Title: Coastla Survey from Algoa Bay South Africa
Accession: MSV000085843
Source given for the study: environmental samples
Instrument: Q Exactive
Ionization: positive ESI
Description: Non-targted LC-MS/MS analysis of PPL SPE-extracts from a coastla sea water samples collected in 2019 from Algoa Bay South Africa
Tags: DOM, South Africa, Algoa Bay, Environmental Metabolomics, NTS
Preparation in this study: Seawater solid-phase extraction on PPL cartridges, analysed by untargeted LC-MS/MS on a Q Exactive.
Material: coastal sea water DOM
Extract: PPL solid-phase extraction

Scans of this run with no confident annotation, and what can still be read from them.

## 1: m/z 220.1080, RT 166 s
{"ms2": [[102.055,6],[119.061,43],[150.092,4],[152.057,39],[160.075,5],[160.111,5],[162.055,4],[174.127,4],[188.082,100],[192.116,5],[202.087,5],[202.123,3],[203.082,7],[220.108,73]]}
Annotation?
Best ion formula, uncertain: C11H14N3O2+.
Peaks:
  220.108 = C11H14N3O2+ (precursor)
  203.082 = C11H11N2O2+ (NH3 lost)
  188.082 = C10H10N3O+ (CH4O lost)
  119.061 = C7H7N2+ (C4H7NO2 lost)
  102.055 = C4H8NO2+ (C7H6N2 lost)

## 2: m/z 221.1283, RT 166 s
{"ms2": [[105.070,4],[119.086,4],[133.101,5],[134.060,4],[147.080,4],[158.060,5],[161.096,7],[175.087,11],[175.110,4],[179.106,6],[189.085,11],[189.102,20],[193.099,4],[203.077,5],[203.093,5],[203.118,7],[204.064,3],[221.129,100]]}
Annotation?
Best ion formula, uncertain: C12H17N2O2+.
Peaks:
  221.129 = C12H17N2O2+ (precursor)
  203.118 = C12H15N2O+ (H2O lost)
  189.102 = C11H13N2O+ (CH4O lost)
  175.087 = C10H11N2O+ (C2H6O lost)
  158.060 = C10H8NO+ (C2H9NO lost)
  147.080 = C10H11O+ (C2H6N2O lost)
  134.060 = C8H8NO+ (C4H9NO lost)
  119.086 = C9H11+ (C3H6N2O2 lost)
  105.070 = C8H9+ (C4H8N2O2 lost)

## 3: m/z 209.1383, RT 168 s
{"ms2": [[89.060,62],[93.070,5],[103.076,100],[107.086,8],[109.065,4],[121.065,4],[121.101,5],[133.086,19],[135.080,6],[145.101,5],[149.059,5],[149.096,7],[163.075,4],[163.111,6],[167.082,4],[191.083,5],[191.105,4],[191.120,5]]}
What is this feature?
Likely COCCOCCOCCOCCO (C9H20O5, [M+H]+). Class: Organooxygen compounds.
Possible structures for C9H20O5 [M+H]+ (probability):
  0.78 COCCOCCOCCOCCO
  0.22 not listed
Peaks:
  121.065 = C8H9O+ (CH12O4 lost)
  109.065 = C7H9O+ (C2H12O4 lost)
  107.086 = C8H11+ (CH10O5 lost)
  103.076 = C5H11O2+ from *CCOCCOC
  93.070 = C7H9+ (C2H12O5 lost)
  89.060 = C4H9O2+ (C5H12O3 lost)
